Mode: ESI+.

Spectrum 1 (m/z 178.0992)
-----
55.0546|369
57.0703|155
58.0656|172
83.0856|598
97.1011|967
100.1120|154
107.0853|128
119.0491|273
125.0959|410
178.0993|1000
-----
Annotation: Peaks explained: 100.1120 C6H14N+, 97.1011 C7H13+, 83.0856 C6H11+, 58.0656 C3H8N+, 57.0703 C4H9+, 55.0546 C4H7+. Tentatively 8-chlorooctanamide, NC(=O)CCCCCCCCl (C8H16ClNO, [M+H]+). Eluted at 235 s.
Possible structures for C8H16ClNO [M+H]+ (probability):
- 8-chlorooctanamide, NC(=O)CCCCCCCCl: 0.61
- something else: 0.39

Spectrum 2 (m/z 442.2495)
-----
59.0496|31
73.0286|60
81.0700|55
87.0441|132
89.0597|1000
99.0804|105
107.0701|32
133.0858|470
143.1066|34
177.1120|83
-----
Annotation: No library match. No formula scored well. Fragments with one fitting formula: 133.0858 C6H13O3+, 89.0597 C4H9O2+, 87.0441 C4H7O2+. Often a marker: 133.0858 (polyethylene glycol unit), 89.0597 (polyethylene glycol unit); isomers are possible. Eluted at 230 s.

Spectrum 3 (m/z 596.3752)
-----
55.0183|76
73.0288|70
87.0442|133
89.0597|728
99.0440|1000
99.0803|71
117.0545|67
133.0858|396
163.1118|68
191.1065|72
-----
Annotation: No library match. No formula scored well. Fragments with one fitting formula: 133.0858 C6H13O3+, 99.0440 C5H7O2+, 89.0597 C4H9O2+. Often a marker: 133.0858 (polyethylene glycol unit), 89.0597 (polyethylene glycol unit); isomers are possible. Eluted at 270 s.

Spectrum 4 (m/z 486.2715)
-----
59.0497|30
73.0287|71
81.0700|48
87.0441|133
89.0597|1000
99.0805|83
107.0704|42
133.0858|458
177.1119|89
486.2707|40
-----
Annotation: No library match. No formula scored well. Fragments with one fitting formula: 133.0858 C6H13O3+, 89.0597 C4H9O2+, 87.0441 C4H7O2+. Often a marker: 133.0858 (polyethylene glycol unit), 89.0597 (polyethylene glycol unit); isomers are possible. Eluted at 234 s.

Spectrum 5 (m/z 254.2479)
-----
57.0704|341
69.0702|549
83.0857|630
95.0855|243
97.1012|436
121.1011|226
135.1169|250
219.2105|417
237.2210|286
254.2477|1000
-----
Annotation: Assigned ions: 83.0857 C6H11+, 69.0702 C5H9+. Ion C16H32NO+, likely [M+H]+ of C16H31NO; structure open. Eluted at 332 s.

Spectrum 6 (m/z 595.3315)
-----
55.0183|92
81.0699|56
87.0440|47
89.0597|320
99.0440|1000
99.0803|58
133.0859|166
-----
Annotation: Ion formula probably C28H51O13+. Another ion of the same compound would help confirm this. Eluted at 292 s.

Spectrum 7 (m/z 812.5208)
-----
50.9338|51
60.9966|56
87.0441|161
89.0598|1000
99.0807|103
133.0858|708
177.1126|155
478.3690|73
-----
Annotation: Ion C36H78NO18+, likely [M+NH4]+ of C36H74O18; structure open. Likely class: Organooxygen compounds. Eluted at 226 s.
Possible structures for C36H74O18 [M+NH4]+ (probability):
- CCC(COCCOCCOCCOCCOCCO)(COCCOCCOCCOCCOCCO)COCCOCCOCCOCCOCCO: 0.30
- CCC(COCCOCCOCCOCCO)(COCCOCCOCCOCCO)COCCOCCOCCOCCOCCOCCOCCO (in silico): 0.05
- CCC(CO)(COCCOCCOCCOCCOCCOCCOCCO)COCCOCCOCCOCCOCCOCCOCCOCCO (in silico): 0.04
- something else: 0.61

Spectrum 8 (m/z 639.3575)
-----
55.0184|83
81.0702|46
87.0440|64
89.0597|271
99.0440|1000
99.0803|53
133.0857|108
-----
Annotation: Ion formula probably C30H55O14+. Another ion of the same compound would help confirm this. Eluted at 292 s.

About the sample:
Source given for the study: environmental samples
Acquired on: Q Exactive
Preparation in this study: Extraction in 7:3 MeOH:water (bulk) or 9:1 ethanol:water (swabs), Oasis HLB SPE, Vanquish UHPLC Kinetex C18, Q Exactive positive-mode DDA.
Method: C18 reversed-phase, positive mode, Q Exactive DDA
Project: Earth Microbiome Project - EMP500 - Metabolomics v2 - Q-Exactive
